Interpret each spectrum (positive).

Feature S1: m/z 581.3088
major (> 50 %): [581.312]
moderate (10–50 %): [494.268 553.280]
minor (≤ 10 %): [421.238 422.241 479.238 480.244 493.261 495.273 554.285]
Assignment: Likely formula C35H40N4O4 ([M+H]+, ion C35H41N4O4+). Observed at 457 s.
Peaks: 422.241 C25H32N3O3+; 479.238 C31H31N2O3+; 480.244 C34H30N3+; 493.261 C31H33N4O2+ (C4H8O2 lost); 494.268 C33H36NO3+ (C2H5N3O lost); 553.280 C33H37N4O4+ (C2H4 lost); 581.312 C35H41N4O4+ (precursor)

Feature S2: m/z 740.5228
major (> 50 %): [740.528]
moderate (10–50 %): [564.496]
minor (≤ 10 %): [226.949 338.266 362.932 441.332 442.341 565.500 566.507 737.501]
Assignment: [M+Na]+ of C39H75NO10; a weak lead is CCCCCCCCCCCCCCCC(O)C(COC1OC(C(=O)O)C(O)C(O)C1O)NC(=O)C(O)CCCCCCCCCCCCC or something close to it. This ion alone may not settle the call. Observed at 606 s.
Peaks: 564.496 C33H67NNaO4+; 566.507 C33H69NNaO4+; 740.528 C39H75NNaO10+ (precursor)

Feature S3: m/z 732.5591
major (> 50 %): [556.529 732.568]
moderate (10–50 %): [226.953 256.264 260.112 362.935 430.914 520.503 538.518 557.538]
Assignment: Likely formula C40H77NO10 ([M+H]+, ion C40H78NO10+). Likely class: Sphingolipids. This scan alone may not settle the call. Observed at 627 s.
Candidates for C40H77NO10 [M+H]+, with the chance of each: CCCCCCCCCCCCCCCC(O)C(COC1OC(C(=O)O)C(O)C(O)C1O)NC(=O)C(O)CCCCCCCCCCCCCC (in silico): 0.18; not listed: 0.82
Peaks: 256.264 C16H34NO+; 260.112 C11H18NO6+; 520.503 C34H66NO2+; 538.518 C34H68NO3+; 556.529 C34H70NO4+; 732.568 C40H78NO10+ (precursor)

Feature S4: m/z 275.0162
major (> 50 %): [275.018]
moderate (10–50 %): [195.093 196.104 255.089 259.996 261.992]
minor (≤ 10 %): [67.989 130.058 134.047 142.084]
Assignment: Ion formula probably C13H12BrN2+. This scan alone may not settle the call. Observed at 177 s.

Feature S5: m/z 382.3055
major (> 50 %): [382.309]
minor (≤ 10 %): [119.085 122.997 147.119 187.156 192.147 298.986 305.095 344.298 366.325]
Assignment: Ion formula probably C24H41NNaO+. This ion alone may not settle the call. Observed at 584 s.

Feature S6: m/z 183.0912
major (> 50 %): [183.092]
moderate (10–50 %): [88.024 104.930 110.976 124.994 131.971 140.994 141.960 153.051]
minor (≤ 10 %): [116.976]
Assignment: Ion formula probably C12H11N2+. This scan alone may not settle the call. Much of the strong signal is not assigned to this ion. Observed at 175 s.

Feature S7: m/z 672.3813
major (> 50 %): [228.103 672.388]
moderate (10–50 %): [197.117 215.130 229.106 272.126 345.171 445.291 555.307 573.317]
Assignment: Likely palmyramide A, CCCC1OC(=O)C(C(C)C)N=C(O)C(C(C)C)N(C)C(=O)C2CCCN2C(=O)C(Cc2ccccc2)OC(=O)C(C)OC(=O)C1(C)C or a close isomer (C36H53N3O9, [M+H]+). Likely class: Peptidomimetics. Observed at 439 s.
Candidates for C36H53N3O9 [M+H]+, with the chance of each: palmyramide A, CCCC1OC(=O)C(C(C)C)N=C(O)C(C(C)C)N(C)C(=O)C2CCCN2C(=O)C(Cc2ccccc2)OC(=O)C(C)OC(=O)C1(C)C: 0.30; not listed: 0.70
Peaks: 197.117 C11H17O3+; 215.130 C11H19O4+; 228.103 C14H14NO2+; 345.171 C20H25O5+; 555.307 C31H43N2O7+; 573.317 C31H45N2O8+ (C5H9NO lost); 672.388 C36H54N3O9+ (precursor)

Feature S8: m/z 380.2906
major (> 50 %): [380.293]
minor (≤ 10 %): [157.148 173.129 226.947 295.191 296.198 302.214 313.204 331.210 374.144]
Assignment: Ion formula probably C24H39NNaO+. This ion alone may not settle the call. Observed at 542 s.

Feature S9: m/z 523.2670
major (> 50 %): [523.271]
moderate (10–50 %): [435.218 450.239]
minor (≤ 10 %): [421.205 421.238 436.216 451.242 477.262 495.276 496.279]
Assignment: Likely formula C32H34N4O3 ([M+H]+, ion C32H35N4O3+). Likely class: Tetrapyrroles and derivatives. Observed at 542 s.
Peaks: 421.205 C27H25N4O+; 421.238 C28H29N4+; 435.218 C28H27N4O+ (C4H8O2 lost); 450.239 C31H32NO2+ (CH3N3O lost); 477.262 C31H33N4O+ (CH2O2 lost); 495.276 C31H35N4O2+ (CO lost); 523.271 C32H35N4O3+ (precursor)

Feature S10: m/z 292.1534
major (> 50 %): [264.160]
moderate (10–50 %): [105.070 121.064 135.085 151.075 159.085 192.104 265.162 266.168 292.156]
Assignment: Ion formula probably C16H22NO4+. Observed at 194 s.
Peaks: 105.070 C8H9+; 121.064 C8H9O+; 151.075 C9H11O2+; 264.160 C15H22NO3+ (CO lost); 292.156 C16H22NO4+ (precursor)

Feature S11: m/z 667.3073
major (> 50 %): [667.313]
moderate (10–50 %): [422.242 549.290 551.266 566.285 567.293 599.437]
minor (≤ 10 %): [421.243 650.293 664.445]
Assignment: Likely formula C38H42N4O7 ([M+H]+, ion C38H43N4O7+). This scan alone may not settle the call. Observed at 605 s.
Candidates for C38H42N4O7 [M+H]+, with the chance of each: C=Cc1c(C)c2cc3nc(c4c5nc(cc6[nH]c(cc1[nH]2)c(C)c6CC)C(C)=C5C(=O)OC4(O)C(=O)OCC)C(CCC(=O)OCC)C3C: 0.32; COC(=O)CCC1=C(C)C2=NC1=CC1=NC(=Cc3[nH]c(c(=C(C)O)c3C)=CC3=NC(=C2)C(CCC(=O)OC)=C3C)C(C)=C1CCC(=O)OC: 0.04; CCOC(=O)CC(O)=c1c(C)c2[nH]c1=CC1=NC(=CC3=NC(=CC4=NC(=C2)C(C)=C4CCC(=O)OC)C(CCC(=O)OC)=C3C)C(C)=C1C: 0.03; not listed: 0.61
Peaks: 422.242 C25H32N3O3+; 551.266 C33H35N4O4+; 567.293 C34H39N4O4+; 650.293 C38H40N3O7+ (NH3 lost); 667.313 C38H43N4O7+ (precursor)

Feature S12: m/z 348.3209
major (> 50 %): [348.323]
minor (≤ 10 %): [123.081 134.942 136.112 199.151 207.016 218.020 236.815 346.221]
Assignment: Ion formula probably C21H43NNaO+. This ion alone may not settle the call. Observed at 596 s.

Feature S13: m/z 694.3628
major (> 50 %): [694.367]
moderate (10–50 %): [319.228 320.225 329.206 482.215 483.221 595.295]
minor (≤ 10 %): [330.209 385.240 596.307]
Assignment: [M+Na]+ of C36H53N3O9; a weak lead is palmyramide A, CCCC1OC(=O)C(C(C)C)N=C(O)C(C(C)C)N(C)C(=O)C2CCCN2C(=O)C(Cc2ccccc2)OC(=O)C(C)OC(=O)C1(C)C or something close to it. This scan alone may not settle the call. Observed at 471 s.
Candidates for C36H53N3O9 [M+Na]+, with the chance of each: palmyramide A, CCCC1OC(=O)C(C(C)C)N=C(O)C(C(C)C)N(C)C(=O)C2CCCN2C(=O)C(Cc2ccccc2)OC(=O)C(C)OC(=O)C1(C)C: 0.27; not listed: 0.73

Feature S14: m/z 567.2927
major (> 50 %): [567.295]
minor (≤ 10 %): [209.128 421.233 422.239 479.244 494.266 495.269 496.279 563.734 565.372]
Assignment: Ion formula probably C34H39N4O4+. This scan alone may not settle the call. Observed at 430 s.
Peaks: 209.128 C11H17N2O2+; 422.239 C25H32N3O3+; 479.244 C30H31N4O2+ (C4H8O2 lost); 494.266 C33H36NO3+ (CH3N3O lost); 496.279 C33H38NO3+ (CHN3O lost); 567.295 C34H39N4O4+ (precursor)

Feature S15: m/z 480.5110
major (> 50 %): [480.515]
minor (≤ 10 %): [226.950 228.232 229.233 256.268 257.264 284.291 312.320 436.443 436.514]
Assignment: Ion formula probably C32H66NO+. This scan alone may not settle the call. Observed at 739 s.

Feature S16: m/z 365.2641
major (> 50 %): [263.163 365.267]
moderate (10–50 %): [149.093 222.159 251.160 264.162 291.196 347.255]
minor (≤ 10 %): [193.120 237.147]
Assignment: Ion formula probably C20H38NaO4+. Observed at 519 s.
Peaks: 149.093 C8H14NaO+; 237.147 C12H22NaO3+; 251.160 C13H24NaO3+; 263.163 C14H24NaO3+; 291.196 C16H28NaO3+ (C4H10O lost); 347.255 C20H36NaO3+ (H2O lost); 365.267 C20H38NaO4+ (precursor)

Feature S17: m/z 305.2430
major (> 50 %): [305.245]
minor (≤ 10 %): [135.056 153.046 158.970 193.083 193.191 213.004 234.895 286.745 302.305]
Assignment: Ion formula probably C18H34NaO2+. This ion alone may not settle the call. Observed at 611 s.

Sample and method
Organism or sample type: Cyanobacteria
Acquired on: maXis
Preparation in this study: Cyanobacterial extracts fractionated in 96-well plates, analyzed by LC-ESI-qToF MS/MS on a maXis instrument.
Sample: method: LC-ESI-qToF MS/MS, maXis
Data set: Cyanobacteria
